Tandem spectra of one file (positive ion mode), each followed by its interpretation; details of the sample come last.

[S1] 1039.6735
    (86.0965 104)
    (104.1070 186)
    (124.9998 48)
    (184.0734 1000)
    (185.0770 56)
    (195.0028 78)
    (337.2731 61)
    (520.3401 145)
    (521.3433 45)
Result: Best ion formula, uncertain: C52H101N2O14P2+. Estimated probability 0.84. Retention 5.0 min.
Peak assignments: 337.2731: C21H37O3+ | 184.0734: C5H15NO4P+ | 124.9998: C2H6O4P+ | 104.1070: C5H14NO+ | 86.0965: C5H12N+

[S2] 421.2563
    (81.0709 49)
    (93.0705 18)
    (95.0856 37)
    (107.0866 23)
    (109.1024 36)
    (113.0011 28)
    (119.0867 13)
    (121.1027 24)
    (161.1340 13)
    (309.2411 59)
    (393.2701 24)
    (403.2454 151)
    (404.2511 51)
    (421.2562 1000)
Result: Best ion formula, uncertain: C24H37O6+. This scan alone may not settle the call. Estimated probability 0.76. Retention 4.9 min.
Peak assignments: 421.2562: precursor | 403.2454: C24H35O5+ loss of H2O | 309.2411: C19H33O3+ | 107.0866: C8H11+ | 95.0856: C7H11+ | 93.0705: C7H9+ | 81.0709: C6H9+

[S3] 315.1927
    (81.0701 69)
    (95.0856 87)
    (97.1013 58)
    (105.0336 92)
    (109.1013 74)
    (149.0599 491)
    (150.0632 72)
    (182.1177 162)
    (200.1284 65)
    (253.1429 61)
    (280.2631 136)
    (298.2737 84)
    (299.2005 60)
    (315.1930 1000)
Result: Best ion formula, uncertain: C18H28NaO3+. Estimated probability 0.58. Retention 5.0 min.
Peak assignments: 315.1930: precursor | 149.0599: C9H9O2+ | 109.1013: C8H13+ | 105.0336: C7H5O+ | 97.1013: C7H13+ | 95.0856: C7H11+ | 81.0701: C6H9+
Candidates for C18H28O3 [M+Na]+, with the chance of each: 2-nonoxyethyl benzoate, CCCCCCCCCOCCOC(=O)c1ccccc1 50% | something else 50%

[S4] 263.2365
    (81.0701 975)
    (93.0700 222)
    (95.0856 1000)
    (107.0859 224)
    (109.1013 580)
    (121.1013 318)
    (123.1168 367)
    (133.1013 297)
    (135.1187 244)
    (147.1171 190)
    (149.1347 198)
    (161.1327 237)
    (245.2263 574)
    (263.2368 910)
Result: Ion formula C18H31O+; adduct and structure open. Estimated probability 1.00. Retention 5.0 min.
Peak assignments: 263.2368: precursor | 245.2263: C18H29+ loss of H2O | 161.1327: C12H17+ | 147.1171: C11H15+ | 133.1013: C10H13+ | 123.1168: C9H15+ | 121.1013: C9H13+ | 109.1013: C8H13+ | 107.0859: C8H11+ | 95.0856: C7H11+ | 93.0700: C7H9+ | 81.0701: C6H9+

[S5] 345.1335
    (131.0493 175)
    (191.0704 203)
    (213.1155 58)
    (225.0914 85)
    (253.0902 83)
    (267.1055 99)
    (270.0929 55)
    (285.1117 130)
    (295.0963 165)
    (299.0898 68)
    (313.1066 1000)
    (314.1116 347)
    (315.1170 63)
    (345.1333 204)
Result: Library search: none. No formula scored well. Losses from the precursor: CH4O to 313.1066, C2H4O2 to 285.1117. Retention 4.8 min.

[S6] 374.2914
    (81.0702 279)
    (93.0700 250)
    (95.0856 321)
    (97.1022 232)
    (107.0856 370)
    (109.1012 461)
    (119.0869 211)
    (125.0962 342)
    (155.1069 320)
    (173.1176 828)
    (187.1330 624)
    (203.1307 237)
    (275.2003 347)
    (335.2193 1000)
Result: Ion formula C20H40NO5+; adduct and structure open. Estimated probability 0.98. Retention 4.8 min.
Peak assignments: 275.2003: C18H27O2+ loss of C2H13NO3 | 203.1307: C13H17NO+• | 187.1330: C10H19O3+ | 173.1176: C9H17O3+ | 155.1069: C9H15O2+ | 125.0962: C8H13O+ | 109.1012: C8H13+ | 107.0856: C8H11+ | 97.1022: C7H13+ | 95.0856: C7H11+ | 93.0700: C7H9+ | 81.0702: C6H9+

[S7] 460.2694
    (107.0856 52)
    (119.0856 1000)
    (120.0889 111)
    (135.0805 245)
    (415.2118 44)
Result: Ion C26H38NO6+, likely [M+NH4]+ of C26H34O6; structure open. This scan alone may not settle the call. Estimated probability 0.72. Retention 4.8 min.
Peak assignments: 415.2118: C24H31O6+ loss of C2H7N | 135.0805: C9H11O+ | 119.0856: C9H11+ | 107.0856: C8H11+

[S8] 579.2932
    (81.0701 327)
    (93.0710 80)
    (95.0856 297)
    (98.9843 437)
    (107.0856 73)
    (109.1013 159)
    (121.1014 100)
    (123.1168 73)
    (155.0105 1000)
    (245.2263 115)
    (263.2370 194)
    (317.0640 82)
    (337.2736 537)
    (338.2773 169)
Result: Best ion formula, uncertain: C27H48O11P+. Class: Glycerophospholipids. Estimated probability 0.81. Retention 4.9 min.
Peak assignments: 337.2736: C21H37O3+ | 263.2370: C18H31O+ | 245.2263: C18H29+ | 155.0105: C3H8O5P+ | 123.1168: C9H15+ | 121.1014: C9H13+ | 109.1013: C8H13+ | 107.0856: C8H11+ | 98.9843: H4O4P+ | 95.0856: C7H11+ | 93.0710: C7H9+ | 81.0701: C6H9+

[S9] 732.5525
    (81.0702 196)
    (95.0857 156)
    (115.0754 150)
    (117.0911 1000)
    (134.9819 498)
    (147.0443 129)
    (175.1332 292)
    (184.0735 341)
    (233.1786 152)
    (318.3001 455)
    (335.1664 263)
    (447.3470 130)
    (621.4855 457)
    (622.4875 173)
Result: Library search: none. No formula scored well. By mass alone: 95.0857 C7H11+, 81.0702 C6H9+. Retention 4.9 min.

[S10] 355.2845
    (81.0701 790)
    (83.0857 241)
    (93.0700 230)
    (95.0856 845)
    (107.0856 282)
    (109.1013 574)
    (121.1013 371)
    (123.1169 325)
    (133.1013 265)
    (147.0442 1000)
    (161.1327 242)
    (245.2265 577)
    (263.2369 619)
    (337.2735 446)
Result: Ion formula C21H39O4+; adduct and structure open. Estimated probability 1.00. Retention 5.0 min.
Peak assignments: 337.2735: C21H37O3+ loss of H2O | 263.2369: C18H31O+ loss of C3H8O3 | 245.2265: C18H29+ | 161.1327: C12H17+ | 133.1013: C10H13+ | 123.1169: C9H15+ | 121.1013: C9H13+ | 109.1013: C8H13+ | 107.0856: C8H11+ | 95.0856: C7H11+ | 93.0700: C7H9+ | 83.0857: C6H11+ | 81.0701: C6H9+

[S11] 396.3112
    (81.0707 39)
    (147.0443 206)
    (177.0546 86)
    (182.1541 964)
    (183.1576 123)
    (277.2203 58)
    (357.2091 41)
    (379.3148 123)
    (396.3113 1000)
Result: Best ion formula, uncertain: C23H42NO4+. Estimated probability 0.62. Retention 4.8 min.
Peak assignments: 396.3113: precursor | 182.1541: C11H20NO+ | 177.0546: C10H9O3+ | 147.0443: C9H7O2+ | 81.0707: C6H9+

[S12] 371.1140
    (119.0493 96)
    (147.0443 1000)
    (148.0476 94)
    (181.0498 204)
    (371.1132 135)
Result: Ion C20H19O7+, likely [M+H]+ of C20H18O7; structure open. Estimated probability 0.75. Retention 4.9 min.
Peak assignments: 371.1132: precursor | 181.0498: C9H9O4+ | 147.0443: C9H7O2+ | 119.0493: C8H7O+
Candidates for C20H18O7 [M+H]+, with the chance of each: COc1cc(C=CC(=O)OC(=O)C=Cc2ccc(O)cc2)cc(OC)c1O 11% | COc1cc(C=CC(=O)Oc2ccc(C=CC(=O)O)cc2)cc(OC)c1O (in silico) 5% | COc1cc(C=CC(=O)O)cc(OC)c1OC(=O)C=Cc1ccc(O)cc1 (in silico) 3% | something else 81%

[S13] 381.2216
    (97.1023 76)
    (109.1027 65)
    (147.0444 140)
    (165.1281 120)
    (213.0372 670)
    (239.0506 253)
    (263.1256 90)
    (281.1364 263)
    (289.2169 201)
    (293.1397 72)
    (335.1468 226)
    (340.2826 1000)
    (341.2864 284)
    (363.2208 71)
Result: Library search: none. No formula scored well. By mass alone: 165.1281 C11H17O+, 97.1023 C7H13+. Retention 4.9 min.

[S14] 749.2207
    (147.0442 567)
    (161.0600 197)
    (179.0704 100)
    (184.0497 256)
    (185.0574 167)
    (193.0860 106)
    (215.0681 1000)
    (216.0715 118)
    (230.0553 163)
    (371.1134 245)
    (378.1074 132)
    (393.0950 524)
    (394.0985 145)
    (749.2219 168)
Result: Ion C40H38NaO13+, likely [M+Na]+ of C40H38O13; structure open. Estimated probability 0.81. Retention 4.9 min.
Peak assignments: 749.2219: precursor | 378.1074: C20H19NaO6+• | 371.1134: C20H19O7+ | 230.0553: C11H11NaO4+• | 215.0681: C11H12NaO3+ | 193.0860: C11H13O3+ | 185.0574: C10H10NaO2+ | 184.0497: C10H9NaO2+• | 179.0704: C10H11O3+ | 161.0600: C10H9O2+ | 147.0442: C9H7O2+

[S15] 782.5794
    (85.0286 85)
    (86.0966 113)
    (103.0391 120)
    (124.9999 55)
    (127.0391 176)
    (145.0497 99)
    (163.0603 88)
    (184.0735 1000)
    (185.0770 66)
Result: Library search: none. No formula scored well. By mass alone: 103.0391 C4H7O3+, 86.0966 C5H12N+, 85.0286 C4H5O2+. Retention 5.0 min.

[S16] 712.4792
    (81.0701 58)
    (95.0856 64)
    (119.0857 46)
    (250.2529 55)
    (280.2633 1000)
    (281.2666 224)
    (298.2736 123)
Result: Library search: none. No formula scored well. By mass alone: 95.0856 C7H11+, 81.0701 C6H9+. Retention 4.9 min.

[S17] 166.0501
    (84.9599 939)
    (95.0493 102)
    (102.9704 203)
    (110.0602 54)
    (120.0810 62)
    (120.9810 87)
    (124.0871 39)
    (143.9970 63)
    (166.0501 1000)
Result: Likely calcium adduct ion: CaC2H12N3O3+. Estimated probability 0.59. Retention 4.9 min.

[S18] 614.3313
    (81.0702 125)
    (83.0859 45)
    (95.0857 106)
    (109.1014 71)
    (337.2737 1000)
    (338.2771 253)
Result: A weak lead: LPI 18:2, C27H49O12P, [M+NH4]+. Estimated probability 0.59. Retention 4.9 min.
Peak assignments: 337.2737: C21H37O3+ | 109.1014: C8H13+ | 95.0857: C7H11+ | 83.0859: C6H11+ | 81.0702: C6H9+

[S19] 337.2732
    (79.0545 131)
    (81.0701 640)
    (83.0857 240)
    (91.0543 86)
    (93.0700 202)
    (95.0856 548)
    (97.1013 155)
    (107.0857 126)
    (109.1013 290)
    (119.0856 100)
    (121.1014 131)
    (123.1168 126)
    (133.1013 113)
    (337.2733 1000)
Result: A weak lead: MG 18:2, C21H38O4, [M+H-H2O]+. Estimated probability 0.58. Retention 5.0 min.
Peak assignments: 337.2733: precursor | 133.1013: C10H13+ | 123.1168: C9H15+ | 121.1014: C9H13+ | 119.0856: C9H11+ | 109.1013: C8H13+ | 107.0857: C8H11+ | 97.1013: C7H13+ | 95.0856: C7H11+ | 93.0700: C7H9+ | 91.0543: C7H7+ | 83.0857: C6H11+ | 81.0701: C6H9+ | 79.0545: C6H7+

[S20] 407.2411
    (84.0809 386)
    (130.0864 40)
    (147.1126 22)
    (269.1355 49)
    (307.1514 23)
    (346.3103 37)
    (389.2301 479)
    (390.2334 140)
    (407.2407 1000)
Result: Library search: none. No formula scored well. Losses from the precursor: H2O to 389.2301. By mass alone: 84.0809 C5H10N+. Retention 5.0 min.

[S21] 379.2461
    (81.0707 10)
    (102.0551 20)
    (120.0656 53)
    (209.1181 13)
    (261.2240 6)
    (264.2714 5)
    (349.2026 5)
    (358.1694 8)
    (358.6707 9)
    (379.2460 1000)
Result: Ion formula C20H36NaO5+; adduct and structure open. This ion alone may not settle the call. Retention 4.8 min.

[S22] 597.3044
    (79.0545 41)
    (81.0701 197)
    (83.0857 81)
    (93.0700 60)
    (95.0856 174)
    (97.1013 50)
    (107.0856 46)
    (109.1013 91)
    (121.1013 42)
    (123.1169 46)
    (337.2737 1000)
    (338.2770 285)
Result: A weak lead: LPI 18:2, C27H49O12P, [M+H]+. Estimated probability 0.65. Retention 4.9 min.
Peak assignments: 337.2737: C21H37O3+ | 123.1169: C9H15+ | 121.1013: C9H13+ | 109.1013: C8H13+ | 107.0856: C8H11+ | 97.1013: C7H13+ | 95.0856: C7H11+ | 93.0700: C7H9+ | 83.0857: C6H11+ | 81.0701: C6H9+ | 79.0545: C6H7+

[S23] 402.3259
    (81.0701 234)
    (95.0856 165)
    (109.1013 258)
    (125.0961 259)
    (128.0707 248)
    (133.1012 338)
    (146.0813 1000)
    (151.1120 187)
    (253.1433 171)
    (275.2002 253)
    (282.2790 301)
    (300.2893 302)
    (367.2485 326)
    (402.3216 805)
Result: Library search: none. No formula scored well. By mass alone: 146.0813 C6H12NO3+, 133.1012 C10H13+, 109.1013 C8H13+, 95.0856 C7H11+, 81.0701 C6H9+. Retention 5.0 min.

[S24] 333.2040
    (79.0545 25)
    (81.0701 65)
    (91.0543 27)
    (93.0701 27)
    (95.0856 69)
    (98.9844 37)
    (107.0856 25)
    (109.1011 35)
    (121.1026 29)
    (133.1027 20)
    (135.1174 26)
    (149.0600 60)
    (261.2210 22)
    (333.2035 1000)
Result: A weak lead: FA 18:3;O2, C18H30O4, [M+Na]+. Estimated probability 0.55. Retention 5.0 min.
Peak assignments: 333.2035: precursor | 149.0600: C9H9O2+ | 135.1174: C10H15+ | 109.1011: C8H13+ | 107.0856: C8H11+ | 95.0856: C7H11+ | 93.0701: C7H9+ | 91.0543: C7H7+ | 81.0701: C6H9+ | 79.0545: C6H7+

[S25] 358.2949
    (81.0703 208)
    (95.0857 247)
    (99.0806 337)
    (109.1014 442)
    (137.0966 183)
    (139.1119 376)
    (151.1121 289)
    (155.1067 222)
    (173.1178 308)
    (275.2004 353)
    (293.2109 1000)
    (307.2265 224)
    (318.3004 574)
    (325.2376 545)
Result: Ion formula C20H40NO4+; adduct and structure open. Estimated probability 0.93. Retention 4.9 min.
Peak assignments: 173.1178: C9H17O3+ | 155.1067: C9H15O2+ | 151.1121: C10H15O+ | 139.1119: C9H15O+ | 137.0966: C9H13O+ | 109.1014: C8H13+ | 99.0806: C6H11O+ | 95.0857: C7H11+ | 81.0703: C6H9+

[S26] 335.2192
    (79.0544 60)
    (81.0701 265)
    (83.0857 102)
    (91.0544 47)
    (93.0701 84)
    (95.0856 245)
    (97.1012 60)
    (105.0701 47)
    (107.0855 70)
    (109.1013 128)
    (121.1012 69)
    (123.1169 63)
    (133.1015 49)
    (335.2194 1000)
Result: Ion C18H32NaO4+, likely [M+Na]+ of C18H32O4; structure open. Estimated probability 0.89. Retention 5.0 min.
Peak assignments: 335.2194: precursor | 133.1015: C10H13+ | 123.1169: C9H15+ | 121.1012: C9H13+ | 109.1013: C8H13+ | 107.0855: C8H11+ | 105.0701: C8H9+ | 97.1012: C7H13+ | 95.0856: C7H11+ | 93.0701: C7H9+ | 91.0544: C7H7+ | 83.0857: C6H11+ | 81.0701: C6H9+ | 79.0544: C6H7+

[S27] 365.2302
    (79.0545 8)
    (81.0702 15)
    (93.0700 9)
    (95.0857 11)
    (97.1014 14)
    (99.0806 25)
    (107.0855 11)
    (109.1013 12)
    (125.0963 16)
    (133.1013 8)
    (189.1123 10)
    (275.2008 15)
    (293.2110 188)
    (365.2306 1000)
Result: Ion C19H34NaO5+, likely [M+Na]+ of C19H34O5; structure open. This ion alone may not settle the call. Estimated probability 0.90. Retention 4.9 min.
Peak assignments: 365.2306: precursor | 293.2110: C18H29O3+ loss of CH5NaO2 | 275.2008: C18H27O2+ loss of CH7NaO3 | 189.1123: C9H17O4+ | 133.1013: C10H13+ | 125.0963: C8H13O+ | 109.1013: C8H13+ | 107.0855: C8H11+ | 99.0806: C6H11O+ | 97.1014: C7H13+ | 95.0857: C7H11+ | 93.0700: C7H9+ | 81.0702: C6H9+ | 79.0545: C6H7+

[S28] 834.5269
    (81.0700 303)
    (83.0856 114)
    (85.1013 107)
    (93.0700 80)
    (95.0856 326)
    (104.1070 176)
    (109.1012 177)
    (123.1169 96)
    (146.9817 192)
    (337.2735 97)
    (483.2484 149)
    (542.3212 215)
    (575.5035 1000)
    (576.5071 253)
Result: A weak lead: PI 34:3, C43H77O13P, [M+H]+. The selected precursor is its M+1 isotope peak. Estimated probability 0.61. Retention 5.0 min.

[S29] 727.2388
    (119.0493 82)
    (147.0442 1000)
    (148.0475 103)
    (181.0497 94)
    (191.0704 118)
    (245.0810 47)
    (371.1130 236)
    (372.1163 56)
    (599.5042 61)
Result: Best ion formula, uncertain: C40H39O13+. Estimated probability 0.77. Retention 4.9 min.
Peak assignments: 371.1130: C20H19O7+ | 245.0810: C14H13O4+ | 191.0704: C11H11O3+ | 181.0497: C9H9O4+ | 147.0442: C9H7O2+ | 119.0493: C8H7O+

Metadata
Source: Zea mays
MS platform: Q-Exactive
Preparation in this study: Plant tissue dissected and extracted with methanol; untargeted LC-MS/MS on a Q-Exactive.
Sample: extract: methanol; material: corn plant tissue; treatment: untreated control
Dataset: Corn-Bacillus Interaction V
